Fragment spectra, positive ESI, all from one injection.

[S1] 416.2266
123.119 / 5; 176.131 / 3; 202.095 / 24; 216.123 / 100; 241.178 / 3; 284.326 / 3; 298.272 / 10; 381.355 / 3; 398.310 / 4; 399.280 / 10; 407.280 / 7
Likely formula C20H33NO8 ([M+H]+, ion C20H34NO8+). This scan alone may not settle the call. Retention 247 s.
Ranked candidates for C20H33NO8 [M+H]+: 0.10 COC(=O)CCC(=O)OCCN1C(C)(C)CC(OC(=O)CCC(=O)O)CC1(C)C (in silico); 0.90 other
Assigned peaks: 216.123: C10H18NO4+

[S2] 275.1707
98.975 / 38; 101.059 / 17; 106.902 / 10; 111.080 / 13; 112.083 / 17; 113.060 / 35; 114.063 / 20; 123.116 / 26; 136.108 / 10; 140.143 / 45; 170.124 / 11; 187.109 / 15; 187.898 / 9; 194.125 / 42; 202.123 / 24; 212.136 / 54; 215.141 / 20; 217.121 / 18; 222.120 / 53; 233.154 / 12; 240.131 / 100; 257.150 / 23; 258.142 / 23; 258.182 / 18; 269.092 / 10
By mass alone: 140.143 C9H18N+, 123.116 C9H15+. Formula: undetermined. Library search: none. Retention 249 s.

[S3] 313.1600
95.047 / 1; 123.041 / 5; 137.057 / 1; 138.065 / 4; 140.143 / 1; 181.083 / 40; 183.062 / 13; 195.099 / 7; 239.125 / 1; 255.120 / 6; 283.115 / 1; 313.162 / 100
Likely formula C14H26O6 ([M+Na]+, ion C14H26NaO6+). Retention 250 s.
Assigned peaks: 123.041: C5H8NaO2+ loss of C9H18O4; 181.083: C8H14NaO3+ loss of C6H12O3; 183.062: C7H12NaO4+ loss of C7H14O2; 195.099: C9H16NaO3+ loss of C5H10O3; 255.120: C11H20NaO5+ loss of C3H6O; 313.162: C14H26NaO6+ precursor

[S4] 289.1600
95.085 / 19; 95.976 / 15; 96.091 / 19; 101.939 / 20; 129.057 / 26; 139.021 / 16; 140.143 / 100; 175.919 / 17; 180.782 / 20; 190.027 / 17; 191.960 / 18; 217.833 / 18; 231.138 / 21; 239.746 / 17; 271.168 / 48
By mass alone: 95.085 C7H11+. Formula: undetermined. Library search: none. Retention 258 s.

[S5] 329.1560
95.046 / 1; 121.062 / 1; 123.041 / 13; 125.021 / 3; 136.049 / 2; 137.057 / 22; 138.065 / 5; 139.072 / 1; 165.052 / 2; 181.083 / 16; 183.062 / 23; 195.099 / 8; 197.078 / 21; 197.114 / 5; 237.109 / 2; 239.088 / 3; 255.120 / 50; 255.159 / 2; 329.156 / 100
Formula candidates: C14H26NaO7+ (100% of fragment height). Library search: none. Retention 265 s.

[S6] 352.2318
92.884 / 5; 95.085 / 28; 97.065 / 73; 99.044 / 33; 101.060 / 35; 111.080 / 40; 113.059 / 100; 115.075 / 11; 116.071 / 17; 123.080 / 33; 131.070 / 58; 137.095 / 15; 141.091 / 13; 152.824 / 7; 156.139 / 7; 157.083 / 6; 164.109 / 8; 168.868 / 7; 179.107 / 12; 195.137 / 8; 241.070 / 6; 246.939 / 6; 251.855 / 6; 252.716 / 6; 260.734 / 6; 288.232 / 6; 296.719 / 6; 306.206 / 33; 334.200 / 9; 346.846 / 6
Likely formula C16H30O7 ([M+NH4]+, ion C16H34NO7+). Retention 268 s.
Assigned peaks: 95.085: C7H11+; 97.065: C6H9O+; 99.044: C5H7O2+; 101.060: C5H9O2+; 111.080: C7H11O+; 113.059: C6H9O2+; 115.075: C6H11O2+; 123.080: C8H11O+; 131.070: C6H11O3+; 137.095: C9H13O+; 141.091: C8H13O2+; 179.107: C11H15O2+ loss of C5H19NO5

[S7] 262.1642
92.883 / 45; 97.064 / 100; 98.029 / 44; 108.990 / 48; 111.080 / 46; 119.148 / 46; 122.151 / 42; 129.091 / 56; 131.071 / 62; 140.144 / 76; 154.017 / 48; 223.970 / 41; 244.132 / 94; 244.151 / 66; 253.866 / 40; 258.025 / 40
Tentative composition C12H24NO5+. Retention 271 s.

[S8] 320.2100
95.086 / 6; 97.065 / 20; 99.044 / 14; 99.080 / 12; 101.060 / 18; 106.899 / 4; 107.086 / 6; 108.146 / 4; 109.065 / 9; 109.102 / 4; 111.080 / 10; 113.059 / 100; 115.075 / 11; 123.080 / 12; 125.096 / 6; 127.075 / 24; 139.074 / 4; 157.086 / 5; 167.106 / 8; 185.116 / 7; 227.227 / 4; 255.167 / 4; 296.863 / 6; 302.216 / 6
By mass alone: 127.075 C7H11O2+, 125.096 C8H13O+, 109.065 C7H9O+, 107.086 C8H11+, 101.060 C5H9O2+, 99.044 C5H7O2+, 97.065 C6H9O+, 95.086 C7H11+. Formula: undetermined. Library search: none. Retention 273 s.

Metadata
Sample origin: Homo sapiens
Instrument: LTQ Orbitrap Velos
Material: primary human airway epithelial cells
Extract: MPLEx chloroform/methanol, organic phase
Method: lipidomics, positive mode, LTQ Orbitrap Velos, HSS T3 column
Treatment: mock infection
Time: 48 h
Title: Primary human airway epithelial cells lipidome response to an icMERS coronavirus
